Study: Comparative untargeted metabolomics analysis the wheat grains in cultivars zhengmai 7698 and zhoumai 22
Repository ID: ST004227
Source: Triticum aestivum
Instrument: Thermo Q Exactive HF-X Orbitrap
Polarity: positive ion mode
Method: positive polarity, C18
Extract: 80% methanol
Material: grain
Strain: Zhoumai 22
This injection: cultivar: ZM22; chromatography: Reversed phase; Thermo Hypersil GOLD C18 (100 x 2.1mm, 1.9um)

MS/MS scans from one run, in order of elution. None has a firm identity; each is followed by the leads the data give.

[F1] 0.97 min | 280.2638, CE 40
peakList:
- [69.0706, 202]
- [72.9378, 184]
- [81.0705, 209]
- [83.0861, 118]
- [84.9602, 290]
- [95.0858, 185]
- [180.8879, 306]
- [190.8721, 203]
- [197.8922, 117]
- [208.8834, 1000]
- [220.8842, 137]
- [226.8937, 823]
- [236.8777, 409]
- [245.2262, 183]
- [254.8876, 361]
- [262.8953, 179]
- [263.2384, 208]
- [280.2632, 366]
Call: The ion is C18H34NO+. Another ion of the same compound would help confirm this. Much of the strong signal is not assigned to this ion. The spectrum may be mixed.

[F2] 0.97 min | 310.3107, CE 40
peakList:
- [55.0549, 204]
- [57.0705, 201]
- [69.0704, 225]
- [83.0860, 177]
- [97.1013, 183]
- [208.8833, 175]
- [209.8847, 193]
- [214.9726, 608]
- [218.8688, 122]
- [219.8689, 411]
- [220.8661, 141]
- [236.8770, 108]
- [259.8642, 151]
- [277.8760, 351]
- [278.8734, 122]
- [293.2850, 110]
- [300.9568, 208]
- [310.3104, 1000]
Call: Ion formula probably C20H40NO+. Possibly formed in the source.

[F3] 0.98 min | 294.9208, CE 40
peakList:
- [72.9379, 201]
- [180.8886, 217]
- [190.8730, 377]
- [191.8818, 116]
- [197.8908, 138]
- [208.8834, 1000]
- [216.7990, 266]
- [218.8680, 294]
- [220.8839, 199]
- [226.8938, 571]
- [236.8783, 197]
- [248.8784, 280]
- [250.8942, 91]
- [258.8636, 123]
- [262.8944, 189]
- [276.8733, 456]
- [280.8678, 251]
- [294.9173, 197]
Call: Reads as inorganic or metal-containing ion. The spectrum may be mixed.

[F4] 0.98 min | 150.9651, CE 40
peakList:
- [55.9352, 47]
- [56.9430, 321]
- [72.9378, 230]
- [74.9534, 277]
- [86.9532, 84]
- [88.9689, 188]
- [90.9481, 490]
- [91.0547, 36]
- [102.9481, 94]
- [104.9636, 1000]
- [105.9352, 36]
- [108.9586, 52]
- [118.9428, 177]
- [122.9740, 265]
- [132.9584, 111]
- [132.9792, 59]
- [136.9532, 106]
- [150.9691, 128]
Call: Reads as inorganic or metal-containing ion. The spectrum may be mixed.

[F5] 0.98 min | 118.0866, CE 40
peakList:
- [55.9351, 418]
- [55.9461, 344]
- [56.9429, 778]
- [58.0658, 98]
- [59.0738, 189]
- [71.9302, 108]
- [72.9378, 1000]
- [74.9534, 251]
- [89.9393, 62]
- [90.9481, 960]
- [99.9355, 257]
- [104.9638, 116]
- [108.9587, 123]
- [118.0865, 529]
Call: Reads as inorganic or metal-containing ion.

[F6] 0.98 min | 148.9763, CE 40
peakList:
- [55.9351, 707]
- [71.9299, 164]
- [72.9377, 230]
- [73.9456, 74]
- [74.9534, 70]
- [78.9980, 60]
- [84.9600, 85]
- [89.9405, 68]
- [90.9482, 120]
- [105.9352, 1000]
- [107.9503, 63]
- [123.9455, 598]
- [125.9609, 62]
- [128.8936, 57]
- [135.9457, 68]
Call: Reads as inorganic or metal-containing ion. The spectrum may be mixed.

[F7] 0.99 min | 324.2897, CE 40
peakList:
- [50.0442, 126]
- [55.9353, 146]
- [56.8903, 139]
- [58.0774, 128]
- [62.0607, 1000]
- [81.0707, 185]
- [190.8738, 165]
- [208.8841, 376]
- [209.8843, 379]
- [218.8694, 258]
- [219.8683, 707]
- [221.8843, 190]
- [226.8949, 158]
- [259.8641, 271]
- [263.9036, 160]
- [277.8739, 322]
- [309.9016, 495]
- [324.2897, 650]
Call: Probably NAE 18:2, C20H37NO2, as [M+H]+. Much of the strong signal is not assigned to this ion. The spectrum may be mixed.

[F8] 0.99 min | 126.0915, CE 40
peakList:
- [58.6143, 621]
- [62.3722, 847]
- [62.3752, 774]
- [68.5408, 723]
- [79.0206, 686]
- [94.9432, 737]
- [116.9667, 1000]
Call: Ion formula probably C7H12NO+. Much of the strong signal is not assigned to this ion. The spectrum may be mixed.

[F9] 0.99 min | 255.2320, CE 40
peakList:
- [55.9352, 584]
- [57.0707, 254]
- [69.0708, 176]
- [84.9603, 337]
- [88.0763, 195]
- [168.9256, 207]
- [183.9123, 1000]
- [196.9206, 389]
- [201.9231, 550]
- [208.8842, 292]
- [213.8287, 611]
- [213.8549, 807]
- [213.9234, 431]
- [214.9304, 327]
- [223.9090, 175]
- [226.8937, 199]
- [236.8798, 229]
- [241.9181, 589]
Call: Ion formula probably C16H31O2+. The call may need more than this one scan. Much of the strong signal is not assigned to this ion. The spectrum may be mixed.

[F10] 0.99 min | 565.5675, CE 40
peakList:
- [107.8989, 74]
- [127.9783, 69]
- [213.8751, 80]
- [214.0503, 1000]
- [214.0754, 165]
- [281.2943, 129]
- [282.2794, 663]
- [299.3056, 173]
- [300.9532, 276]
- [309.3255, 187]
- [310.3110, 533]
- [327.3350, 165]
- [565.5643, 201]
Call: Ion formula probably C36H73N2O2+.

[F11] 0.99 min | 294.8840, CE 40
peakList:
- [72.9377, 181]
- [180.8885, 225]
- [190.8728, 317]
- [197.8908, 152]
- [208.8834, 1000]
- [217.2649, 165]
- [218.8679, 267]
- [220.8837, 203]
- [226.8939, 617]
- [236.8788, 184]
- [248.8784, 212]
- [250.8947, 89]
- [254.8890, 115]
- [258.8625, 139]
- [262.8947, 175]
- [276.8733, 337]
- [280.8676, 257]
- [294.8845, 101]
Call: Reads as inorganic or metal-containing ion.

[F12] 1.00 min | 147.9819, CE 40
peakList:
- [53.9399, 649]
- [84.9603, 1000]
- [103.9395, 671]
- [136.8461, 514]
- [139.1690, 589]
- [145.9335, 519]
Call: Reads as inorganic or metal-containing ion. The spectrum may be mixed.

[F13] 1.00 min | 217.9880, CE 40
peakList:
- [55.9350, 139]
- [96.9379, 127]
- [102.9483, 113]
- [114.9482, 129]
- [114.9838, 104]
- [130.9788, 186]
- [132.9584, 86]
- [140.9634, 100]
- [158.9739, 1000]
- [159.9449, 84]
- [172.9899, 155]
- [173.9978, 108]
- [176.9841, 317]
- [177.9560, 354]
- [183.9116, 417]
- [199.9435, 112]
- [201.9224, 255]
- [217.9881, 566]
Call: Reads as inorganic or metal-containing ion. The spectrum may be mixed.

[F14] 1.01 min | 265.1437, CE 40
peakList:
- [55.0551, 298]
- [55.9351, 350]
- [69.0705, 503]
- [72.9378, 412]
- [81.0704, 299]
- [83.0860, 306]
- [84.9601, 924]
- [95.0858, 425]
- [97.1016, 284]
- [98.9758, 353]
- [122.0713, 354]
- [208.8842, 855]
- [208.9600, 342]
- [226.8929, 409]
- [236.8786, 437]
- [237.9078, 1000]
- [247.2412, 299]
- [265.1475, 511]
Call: Ion formula probably C15H21O4+. The call may need more than this one scan. Much of the strong signal is not assigned to this ion. The spectrum may be mixed.

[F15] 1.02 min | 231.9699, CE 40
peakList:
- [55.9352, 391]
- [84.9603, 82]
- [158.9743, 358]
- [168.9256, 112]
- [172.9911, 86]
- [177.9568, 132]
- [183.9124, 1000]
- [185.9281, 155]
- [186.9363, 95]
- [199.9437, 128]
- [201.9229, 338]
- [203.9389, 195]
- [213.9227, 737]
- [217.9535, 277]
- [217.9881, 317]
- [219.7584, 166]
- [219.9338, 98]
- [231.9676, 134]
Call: Reads as inorganic or metal-containing ion. The spectrum may be mixed.
